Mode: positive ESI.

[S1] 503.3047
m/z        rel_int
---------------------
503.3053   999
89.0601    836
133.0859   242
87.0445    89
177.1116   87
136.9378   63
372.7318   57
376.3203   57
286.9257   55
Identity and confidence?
[M+H]+ of C22H46O12, probably undecaethylene glycol, OCCOCCOCCOCCOCCOCCOCCOCCOCCOCCOCCO. Class: Organooxygen compounds. Eluted at 5.0 min.
Peak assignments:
  m/z 503.3053 C22H47O12+ precursor
  m/z 177.1116 C8H17O4+
  m/z 133.0859 C6H13O3+
  m/z 89.0601 C4H9O2+
  m/z 87.0445 C4H7O2+
Candidates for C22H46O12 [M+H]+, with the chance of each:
  undecaethylene glycol, OCCOCCOCCOCCOCCOCCOCCOCCOCCOCCOCCO (0.85)
  something else (0.15)

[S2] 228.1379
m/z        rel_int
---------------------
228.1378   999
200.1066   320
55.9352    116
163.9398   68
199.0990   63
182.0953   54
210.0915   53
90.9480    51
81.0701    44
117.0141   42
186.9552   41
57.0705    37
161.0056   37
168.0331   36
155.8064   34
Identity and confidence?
Likely formula C15H17NO ([M+H]+, ion C15H18NO+). Eluted at 5.2 min.

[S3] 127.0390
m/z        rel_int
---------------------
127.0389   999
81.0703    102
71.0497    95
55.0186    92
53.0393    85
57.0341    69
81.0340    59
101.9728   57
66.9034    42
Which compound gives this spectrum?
Composition C6H7O3+; not identified further. Class: Pyrans. Eluted at 5.2 min.
Peak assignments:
  m/z 127.0389 C6H7O3+ precursor
  m/z 81.0340 C5H5O+ loss of CH2O2
  m/z 71.0497 C4H7O+ loss of C2O2
  m/z 57.0341 C3H5O+ loss of C3H2O2
  m/z 55.0186 C3H3O+ loss of C3H4O2
  m/z 53.0393 C4H5+ loss of C2H2O3

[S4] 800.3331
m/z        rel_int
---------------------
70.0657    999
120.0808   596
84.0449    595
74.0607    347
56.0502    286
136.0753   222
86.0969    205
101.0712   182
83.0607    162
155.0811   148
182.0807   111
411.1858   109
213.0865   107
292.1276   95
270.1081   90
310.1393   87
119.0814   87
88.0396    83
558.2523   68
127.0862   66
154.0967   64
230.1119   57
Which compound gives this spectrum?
By mass alone: 120.0808 C8H10N+, 119.0814 C4H11N2O2+, 101.0712 C4H9N2O+, 88.0396 C3H6NO2+, 86.0969 C5H12N+, 84.0449 C4H6NO+, 83.0607 C4H7N2+, 74.0607 C3H8NO+, 70.0657 C4H8N+, 56.0502 C3H6N+. Possible markers: 120.0808 (phenylalanine immonium), 84.0449 (glutamate or glutamine fragment), 70.0657 (proline immonium). No formula scored well. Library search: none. Eluted at 5.3 min.

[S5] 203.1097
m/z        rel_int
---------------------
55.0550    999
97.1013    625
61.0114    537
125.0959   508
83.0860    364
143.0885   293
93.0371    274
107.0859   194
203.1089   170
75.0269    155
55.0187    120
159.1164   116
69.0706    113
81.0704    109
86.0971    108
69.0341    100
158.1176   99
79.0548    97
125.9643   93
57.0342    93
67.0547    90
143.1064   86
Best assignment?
Mass differences fit C2H4O2 to 143.0885. By mass alone: 97.1013 C7H13+, 83.0860 C6H11+, 81.0704 C6H9+, 69.0706 C5H9+, 69.0341 C4H5O+, 67.0547 C5H7+, 57.0342 C3H5O+, 55.0550 C4H7+, 55.0187 C3H3O+. No formula scored well. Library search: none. Eluted at 5.3 min.

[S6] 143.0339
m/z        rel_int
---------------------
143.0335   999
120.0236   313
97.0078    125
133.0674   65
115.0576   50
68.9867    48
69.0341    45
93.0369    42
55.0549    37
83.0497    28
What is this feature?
Mass differences fit C2H2O3 to 69.0341. By mass alone: 83.0497 C5H7O+, 69.0341 C4H5O+, 55.0549 C4H7+. No formula scored well. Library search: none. Eluted at 5.3 min.

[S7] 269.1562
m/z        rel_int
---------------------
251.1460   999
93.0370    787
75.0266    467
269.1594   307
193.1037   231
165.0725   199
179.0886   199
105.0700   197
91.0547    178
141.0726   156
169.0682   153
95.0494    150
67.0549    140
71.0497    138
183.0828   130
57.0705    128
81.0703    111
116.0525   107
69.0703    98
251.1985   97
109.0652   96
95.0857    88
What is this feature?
Mass differences fit H2O to 251.1460. Tentative formulas, best first: C15H25O2S+ (89% of fragment height). Assuming C15H25O2S+: fragments: 251.1460 C15H23OS+, 193.1037 C12H17S+, 179.0886 C11H15S+, 169.0682 C9H13OS+, 165.0725 C10H13S+, 141.0726 C8H13S+, 109.0652 C7H9O+, 105.0700 C8H9+, 95.0857 C7H11+, 95.0494 C6H7O+, 93.0370 C3H9OS+, 91.0547 C7H7+, 81.0703 C6H9+, 75.0266 C3H7S+, 71.0497 C4H7O+, 69.0703 C5H9+, 67.0549 C5H7+, 57.0705 C4H9+. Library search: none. Eluted at 5.4 min.

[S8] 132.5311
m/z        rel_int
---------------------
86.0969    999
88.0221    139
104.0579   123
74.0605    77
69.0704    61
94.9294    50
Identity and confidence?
No formula scored well. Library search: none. Eluted at 5.6 min.

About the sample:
Sample origin: Mus musculus domesticus
Mass spectrometer: Q Exactive
Run details: material: serum
Project: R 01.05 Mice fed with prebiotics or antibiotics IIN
